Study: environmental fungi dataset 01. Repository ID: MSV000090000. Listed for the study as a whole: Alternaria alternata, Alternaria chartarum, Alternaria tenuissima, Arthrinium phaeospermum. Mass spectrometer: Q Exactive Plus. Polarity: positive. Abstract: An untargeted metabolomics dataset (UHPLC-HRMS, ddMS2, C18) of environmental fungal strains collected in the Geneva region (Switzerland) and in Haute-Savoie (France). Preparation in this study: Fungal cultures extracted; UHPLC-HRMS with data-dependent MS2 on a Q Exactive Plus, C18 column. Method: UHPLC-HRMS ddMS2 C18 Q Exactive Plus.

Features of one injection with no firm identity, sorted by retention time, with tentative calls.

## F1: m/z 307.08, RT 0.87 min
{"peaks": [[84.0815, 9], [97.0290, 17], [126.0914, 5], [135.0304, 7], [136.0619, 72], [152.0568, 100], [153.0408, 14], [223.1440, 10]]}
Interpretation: Formula: undetermined. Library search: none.

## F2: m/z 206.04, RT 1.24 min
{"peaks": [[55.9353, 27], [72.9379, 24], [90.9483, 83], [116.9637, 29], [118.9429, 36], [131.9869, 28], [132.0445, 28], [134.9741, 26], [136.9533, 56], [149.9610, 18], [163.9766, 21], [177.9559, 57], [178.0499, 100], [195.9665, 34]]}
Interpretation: Reads as inorganic or metal-containing ion. (p = 0.80)

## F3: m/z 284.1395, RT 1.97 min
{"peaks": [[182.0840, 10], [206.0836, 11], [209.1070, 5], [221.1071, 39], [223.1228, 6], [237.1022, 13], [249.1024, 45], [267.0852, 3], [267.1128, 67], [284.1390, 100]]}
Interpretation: Formula: undetermined. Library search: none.

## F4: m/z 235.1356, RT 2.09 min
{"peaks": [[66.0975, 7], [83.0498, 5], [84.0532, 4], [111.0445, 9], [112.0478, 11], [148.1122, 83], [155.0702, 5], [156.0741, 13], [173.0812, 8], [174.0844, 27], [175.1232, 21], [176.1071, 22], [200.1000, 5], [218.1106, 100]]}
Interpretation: Formula: undetermined. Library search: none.

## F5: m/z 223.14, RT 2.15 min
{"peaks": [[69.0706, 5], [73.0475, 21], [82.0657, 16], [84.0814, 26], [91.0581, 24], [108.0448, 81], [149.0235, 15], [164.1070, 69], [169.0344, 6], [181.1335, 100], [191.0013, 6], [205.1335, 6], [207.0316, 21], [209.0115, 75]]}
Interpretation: Formula: undetermined. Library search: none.

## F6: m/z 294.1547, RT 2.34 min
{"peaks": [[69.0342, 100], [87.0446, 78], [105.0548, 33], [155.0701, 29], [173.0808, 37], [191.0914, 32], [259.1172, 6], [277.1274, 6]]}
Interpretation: Formula: undetermined. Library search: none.

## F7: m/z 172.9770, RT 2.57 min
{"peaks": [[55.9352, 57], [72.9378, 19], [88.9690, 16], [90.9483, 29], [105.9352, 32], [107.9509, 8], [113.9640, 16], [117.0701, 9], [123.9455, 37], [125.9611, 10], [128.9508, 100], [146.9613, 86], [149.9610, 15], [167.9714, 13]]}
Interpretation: Reads as inorganic or metal-containing ion. (p = 0.80)

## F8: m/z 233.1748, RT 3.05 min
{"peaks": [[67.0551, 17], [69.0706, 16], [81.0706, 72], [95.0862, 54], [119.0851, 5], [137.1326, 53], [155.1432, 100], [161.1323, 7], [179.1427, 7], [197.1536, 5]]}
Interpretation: Formula: undetermined. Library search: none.

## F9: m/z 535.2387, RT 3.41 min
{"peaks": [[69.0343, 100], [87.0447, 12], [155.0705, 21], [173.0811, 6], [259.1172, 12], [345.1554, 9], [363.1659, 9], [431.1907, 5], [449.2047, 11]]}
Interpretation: Formula: undetermined. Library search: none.

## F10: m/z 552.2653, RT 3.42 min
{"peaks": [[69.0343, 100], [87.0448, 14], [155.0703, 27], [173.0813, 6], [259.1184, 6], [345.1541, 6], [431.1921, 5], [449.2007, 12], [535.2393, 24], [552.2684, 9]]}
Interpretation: Formula: undetermined. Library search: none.

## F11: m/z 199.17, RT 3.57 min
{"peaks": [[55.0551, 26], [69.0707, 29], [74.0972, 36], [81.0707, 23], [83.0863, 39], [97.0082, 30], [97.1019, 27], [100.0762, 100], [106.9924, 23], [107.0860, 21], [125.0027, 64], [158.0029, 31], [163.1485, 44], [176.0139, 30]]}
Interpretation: Formula: undetermined. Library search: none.

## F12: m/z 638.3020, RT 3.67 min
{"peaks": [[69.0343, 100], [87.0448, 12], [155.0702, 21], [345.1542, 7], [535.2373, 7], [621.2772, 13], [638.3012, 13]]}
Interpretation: Formula: undetermined. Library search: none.

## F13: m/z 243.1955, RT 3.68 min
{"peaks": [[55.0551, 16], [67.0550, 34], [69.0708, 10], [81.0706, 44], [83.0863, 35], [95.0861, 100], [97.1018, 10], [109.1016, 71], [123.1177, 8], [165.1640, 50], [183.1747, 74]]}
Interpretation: Formula: undetermined. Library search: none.

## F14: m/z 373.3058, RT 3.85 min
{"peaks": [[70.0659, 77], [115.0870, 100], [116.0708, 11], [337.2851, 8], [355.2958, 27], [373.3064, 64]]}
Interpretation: Formula: undetermined. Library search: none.

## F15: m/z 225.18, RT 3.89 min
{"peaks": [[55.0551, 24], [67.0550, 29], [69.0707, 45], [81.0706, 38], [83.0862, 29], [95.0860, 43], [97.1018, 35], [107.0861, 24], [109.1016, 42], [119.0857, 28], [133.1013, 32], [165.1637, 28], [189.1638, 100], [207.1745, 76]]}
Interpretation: Formula: undetermined. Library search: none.

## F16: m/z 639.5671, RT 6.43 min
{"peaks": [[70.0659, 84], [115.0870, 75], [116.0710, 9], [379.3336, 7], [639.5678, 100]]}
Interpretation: Formula: undetermined. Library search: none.

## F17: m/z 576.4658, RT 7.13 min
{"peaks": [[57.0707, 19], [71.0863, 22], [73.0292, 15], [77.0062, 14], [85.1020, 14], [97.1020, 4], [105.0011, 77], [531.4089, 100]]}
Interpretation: Formula: undetermined. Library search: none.

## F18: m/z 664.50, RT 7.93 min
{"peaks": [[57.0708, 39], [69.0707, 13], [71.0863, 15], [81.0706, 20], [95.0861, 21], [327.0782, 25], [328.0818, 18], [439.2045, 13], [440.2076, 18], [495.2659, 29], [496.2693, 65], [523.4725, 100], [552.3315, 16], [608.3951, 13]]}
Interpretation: Formula: undetermined. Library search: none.
